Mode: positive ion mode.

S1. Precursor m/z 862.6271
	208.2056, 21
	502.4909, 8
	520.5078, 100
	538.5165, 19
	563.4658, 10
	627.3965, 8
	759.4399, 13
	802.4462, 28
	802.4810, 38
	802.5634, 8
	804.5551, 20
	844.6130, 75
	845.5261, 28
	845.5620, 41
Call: Mass differences fit H2O to 844.6130, C12H20O10 to 538.5165. Ion C46H88NO13+, likely [M+H]+ of C46H87NO13; structure open. Confidence 0.85. Retention time: 363 s.

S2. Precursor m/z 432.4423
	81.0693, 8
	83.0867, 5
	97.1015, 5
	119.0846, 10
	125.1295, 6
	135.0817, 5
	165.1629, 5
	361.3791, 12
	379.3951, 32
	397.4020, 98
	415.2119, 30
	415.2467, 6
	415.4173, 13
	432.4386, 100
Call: Mass differences fit NH3 to 415.4173, H2O + NH3 to 397.4020. Fragment formulas: 397.4020 C26H53O2+, 379.3951 C26H51O+. Ion C26H58NO3+, likely [M+NH4]+ of C26H54O3; structure open. Confidence 0.73. Retention time: 369 s.
Possible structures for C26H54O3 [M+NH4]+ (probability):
- 0.09 hexacosane-1,3,25-triol, CC(O)CCCCCCCCCCCCCCCCCCCCCC(O)CCO
- 0.05 OCCCCCCCCCCCCCCCCCCCCCCCCC(O)CO (in silico)
- 0.86 something else

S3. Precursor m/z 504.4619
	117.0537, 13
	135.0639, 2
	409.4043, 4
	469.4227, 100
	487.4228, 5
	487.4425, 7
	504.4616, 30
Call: Mass differences fit H2O + NH3 to 469.4227. Low-mass fragments fit 117.0537 C5H9O3+. Candidate ion formulas, none certain: C29H62NO5+, score 0.66. Top candidate: [M+NH4]+ of C29H58O5. Retention time: 371 s.

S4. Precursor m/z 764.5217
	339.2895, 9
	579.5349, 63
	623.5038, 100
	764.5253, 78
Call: Mass differences fit C2H8NO4P to 623.5038. Assigned ions: 579.5349 C37H71O4+, 339.2895 C21H39O3+. Ion formula probably C43H75NO8P+. Likely class: Glycerophospholipids. Confidence 0.82. Retention time: 372 s.

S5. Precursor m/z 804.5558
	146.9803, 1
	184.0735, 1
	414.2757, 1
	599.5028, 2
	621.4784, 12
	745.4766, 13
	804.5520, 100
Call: Mass differences fit C3H9N to 745.4766. Ion C44H80NNaO8P+, likely [M+Na]+ of C44H80NO8P; structure open. Likely class: Glycerophospholipids. Confidence 0.74. Retention time: 372 s.

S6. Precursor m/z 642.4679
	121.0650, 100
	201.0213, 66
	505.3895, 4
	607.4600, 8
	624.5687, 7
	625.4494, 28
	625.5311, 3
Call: Candidate ion formulas, none certain: C39H64NO6+, score 0.09. Retention time: 391 s.

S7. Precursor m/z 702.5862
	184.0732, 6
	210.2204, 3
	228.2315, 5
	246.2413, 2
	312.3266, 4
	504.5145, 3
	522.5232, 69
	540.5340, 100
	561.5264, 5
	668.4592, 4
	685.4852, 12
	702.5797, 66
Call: Mass differences fit C6H10O5 to 540.5340, C6H12O6 to 522.5232. Candidate ion formulas, none certain: C40H80NO8+, score 0.67. Top candidate: [M+H]+ of C40H79NO8. If C40H80NO8+: assigned ions: 540.5340 C34H70NO3+, 522.5232 C34H68NO2+. Retention time: 392 s.

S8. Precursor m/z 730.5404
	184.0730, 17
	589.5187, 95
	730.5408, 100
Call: Mass differences fit C2H8NO4P to 589.5187. Ion formula probably C40H77NO8P+. Likely class: Glycerophospholipids. Confidence 0.87. Retention time: 405 s.

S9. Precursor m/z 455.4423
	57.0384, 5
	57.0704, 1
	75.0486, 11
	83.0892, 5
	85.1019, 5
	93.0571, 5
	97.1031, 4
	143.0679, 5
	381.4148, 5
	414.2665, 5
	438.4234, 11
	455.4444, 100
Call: Low-mass fragments fit 85.1019 C6H13+, 57.0704 C4H9+. Retention time: 417 s.

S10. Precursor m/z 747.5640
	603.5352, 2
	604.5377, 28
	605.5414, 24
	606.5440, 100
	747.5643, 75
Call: Mass differences fit C2H8NO4P to 606.5440. Candidate ion formulas, none certain: C40H80N2O8P+, score 0.17. Retention time: 422 s.

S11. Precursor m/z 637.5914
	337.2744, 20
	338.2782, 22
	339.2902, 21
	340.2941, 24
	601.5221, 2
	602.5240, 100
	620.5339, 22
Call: Ion formula probably C39H77N2O4+. Retention time: 465 s.

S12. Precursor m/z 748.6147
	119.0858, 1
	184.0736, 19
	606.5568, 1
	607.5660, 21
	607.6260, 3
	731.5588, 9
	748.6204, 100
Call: Ion C42H87NO7P+, likely [M+H]+ of C42H86NO7P; structure open. Likely class: Glycerophospholipids. Confidence 0.93. Retention time: 483 s.

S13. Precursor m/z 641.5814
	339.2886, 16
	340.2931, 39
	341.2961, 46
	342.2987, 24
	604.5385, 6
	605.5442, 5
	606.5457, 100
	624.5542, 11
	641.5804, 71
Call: Mass differences fit NH3 to 624.5542, H2O + NH3 to 606.5457. Retention time: 485 s.

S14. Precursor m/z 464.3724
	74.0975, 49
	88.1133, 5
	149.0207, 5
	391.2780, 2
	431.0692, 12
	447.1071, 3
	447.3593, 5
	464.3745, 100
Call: Ion formula probably C28H50NO4+. Likely class: Steroids and steroid derivatives. Confidence 0.76. Retention time: 494 s.

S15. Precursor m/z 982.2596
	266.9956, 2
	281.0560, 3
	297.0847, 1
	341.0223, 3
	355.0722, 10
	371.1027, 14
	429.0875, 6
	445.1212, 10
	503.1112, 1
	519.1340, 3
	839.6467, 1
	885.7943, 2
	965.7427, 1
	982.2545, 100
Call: Reads as siloxane background ion. Confidence 0.95. Retention time: 498 s.

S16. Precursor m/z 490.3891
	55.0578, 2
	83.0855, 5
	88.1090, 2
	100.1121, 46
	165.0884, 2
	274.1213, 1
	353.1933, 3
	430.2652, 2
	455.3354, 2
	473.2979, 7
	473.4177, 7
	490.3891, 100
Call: Ion C30H52NO4+, likely [M+H]+ of C30H51NO4; structure open. This scan alone may not settle the call. Confidence 0.81. Retention time: 500 s.

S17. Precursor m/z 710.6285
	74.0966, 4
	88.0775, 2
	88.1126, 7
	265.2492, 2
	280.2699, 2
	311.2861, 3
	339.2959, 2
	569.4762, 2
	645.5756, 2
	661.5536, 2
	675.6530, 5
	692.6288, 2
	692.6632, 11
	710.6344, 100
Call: Low-mass fragments fit 88.1126 C5H14N+, 74.0966 C4H12N+. Retention time: 505 s.

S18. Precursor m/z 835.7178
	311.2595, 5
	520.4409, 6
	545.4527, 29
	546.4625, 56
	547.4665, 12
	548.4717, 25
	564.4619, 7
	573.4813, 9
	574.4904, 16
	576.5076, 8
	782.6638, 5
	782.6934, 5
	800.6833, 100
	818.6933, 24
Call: Mass differences fit NH3 to 818.6933, H2O + NH3 to 800.6833. Retention time: 506 s.

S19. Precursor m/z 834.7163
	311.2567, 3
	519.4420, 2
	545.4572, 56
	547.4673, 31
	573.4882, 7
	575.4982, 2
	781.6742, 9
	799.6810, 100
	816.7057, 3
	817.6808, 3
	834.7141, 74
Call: Mass differences fit H2O + NH3 to 799.6810. Ion formula probably C51H96NO7+. Retention time: 511 s.

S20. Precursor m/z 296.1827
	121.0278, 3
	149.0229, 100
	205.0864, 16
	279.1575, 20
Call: Fragments: 279.1575 C16H23O4+, 149.0229 C8H5O3+. Likely Dibutyl phthalate, CCCCOC(=O)c1ccccc1C(=O)OCCCC or a close isomer (C16H22O4, [M+NH4]+). Likely class: Benzene and substituted derivatives. Confidence 0.90. Retention time: 517 s.
Possible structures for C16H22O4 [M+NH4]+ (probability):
- 0.45 Dibutyl phthalate, CCCCOC(=O)c1ccccc1C(=O)OCCCC
- 0.03 Diisobutyl phthalate, CC(C)COC(=O)c1ccccc1C(=O)OCC(C)C
- 0.52 something else

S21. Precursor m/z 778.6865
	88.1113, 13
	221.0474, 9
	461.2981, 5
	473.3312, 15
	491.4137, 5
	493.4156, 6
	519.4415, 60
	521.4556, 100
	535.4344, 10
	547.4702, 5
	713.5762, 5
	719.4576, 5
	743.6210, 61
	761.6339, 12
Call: Fragments: 547.4702 C35H63O4+, 535.4344 C33H59O5+, 521.4556 C33H61O4+, 519.4415 C33H59O4+. Ion formula probably C48H92NO6+. Confidence 0.62. Retention time: 538 s.

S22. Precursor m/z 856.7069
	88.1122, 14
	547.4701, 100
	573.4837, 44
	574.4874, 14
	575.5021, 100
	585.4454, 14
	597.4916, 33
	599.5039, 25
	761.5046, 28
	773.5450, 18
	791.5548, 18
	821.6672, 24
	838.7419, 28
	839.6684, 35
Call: Mass differences fit H2O + NH3 to 821.6672. Low-mass fragments fit 88.1122 C5H14N+. Retention time: 554 s.

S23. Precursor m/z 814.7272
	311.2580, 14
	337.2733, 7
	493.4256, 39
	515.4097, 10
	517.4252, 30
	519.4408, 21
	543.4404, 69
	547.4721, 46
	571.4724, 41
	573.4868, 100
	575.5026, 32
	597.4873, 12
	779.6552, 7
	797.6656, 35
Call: Ion formula probably C52H96NO5+. Retention time: 571 s.

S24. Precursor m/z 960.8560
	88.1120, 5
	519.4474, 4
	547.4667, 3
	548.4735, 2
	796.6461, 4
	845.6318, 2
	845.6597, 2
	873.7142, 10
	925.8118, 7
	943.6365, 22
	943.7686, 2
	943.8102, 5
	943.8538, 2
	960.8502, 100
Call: Mass differences fit H2O + NH3 to 925.8118. Low-mass fragments fit 88.1120 C5H14N+. Retention time: 576 s.

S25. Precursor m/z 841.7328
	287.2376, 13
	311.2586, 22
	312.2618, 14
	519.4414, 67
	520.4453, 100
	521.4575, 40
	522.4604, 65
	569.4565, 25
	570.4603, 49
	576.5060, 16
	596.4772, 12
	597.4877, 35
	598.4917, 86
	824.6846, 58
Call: Ion formula probably C52H98NaO6+. This ion alone may not settle the call. Confidence 0.51. Retention time: 578 s.

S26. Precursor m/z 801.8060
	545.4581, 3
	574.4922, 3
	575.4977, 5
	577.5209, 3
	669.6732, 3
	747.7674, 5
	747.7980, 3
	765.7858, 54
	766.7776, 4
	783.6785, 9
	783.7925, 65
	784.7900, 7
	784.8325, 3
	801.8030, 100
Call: Mass differences fit H2O to 783.7925, 2 H2O to 765.7858. Retention time: 583 s.

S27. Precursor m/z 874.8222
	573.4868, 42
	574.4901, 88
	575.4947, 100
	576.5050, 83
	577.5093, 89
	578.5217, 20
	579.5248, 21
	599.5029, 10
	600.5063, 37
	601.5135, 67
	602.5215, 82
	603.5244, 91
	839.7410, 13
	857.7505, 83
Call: Ion formula probably C56H108NO5+. Retention time: 613 s.

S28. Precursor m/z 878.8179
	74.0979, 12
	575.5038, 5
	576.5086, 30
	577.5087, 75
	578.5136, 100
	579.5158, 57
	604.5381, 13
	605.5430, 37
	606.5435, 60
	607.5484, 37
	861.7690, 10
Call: Fragments: 606.5435 C38H72NO4+, 578.5136 C36H68NO4+. Ion formula probably C55H108NO6+. Confidence 0.85. Retention time: 618 s.

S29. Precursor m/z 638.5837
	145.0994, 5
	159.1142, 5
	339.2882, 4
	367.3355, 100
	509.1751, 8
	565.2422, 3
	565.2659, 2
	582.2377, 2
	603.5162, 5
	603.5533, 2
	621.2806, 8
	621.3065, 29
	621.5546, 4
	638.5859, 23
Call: Candidate ion formulas, none certain: C43H76NO2+, score 0.25. Retention time: 630 s.

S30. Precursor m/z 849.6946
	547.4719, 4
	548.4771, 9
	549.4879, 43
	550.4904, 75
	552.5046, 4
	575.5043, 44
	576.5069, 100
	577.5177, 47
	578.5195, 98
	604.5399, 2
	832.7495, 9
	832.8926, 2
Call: Ion formula probably C53H94NaO6+. Retention time: 740 s.

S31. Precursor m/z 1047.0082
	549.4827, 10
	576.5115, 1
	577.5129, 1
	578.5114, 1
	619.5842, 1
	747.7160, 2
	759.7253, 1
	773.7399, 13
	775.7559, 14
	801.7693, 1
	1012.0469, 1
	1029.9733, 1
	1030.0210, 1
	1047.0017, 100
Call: Fragments: 801.7693 C53H101O4+, 775.7559 C51H99O4+, 773.7399 C51H97O4+, 747.7160 C49H95O4+. Ion formula probably C67H132NO6+. Retention time: 740 s.

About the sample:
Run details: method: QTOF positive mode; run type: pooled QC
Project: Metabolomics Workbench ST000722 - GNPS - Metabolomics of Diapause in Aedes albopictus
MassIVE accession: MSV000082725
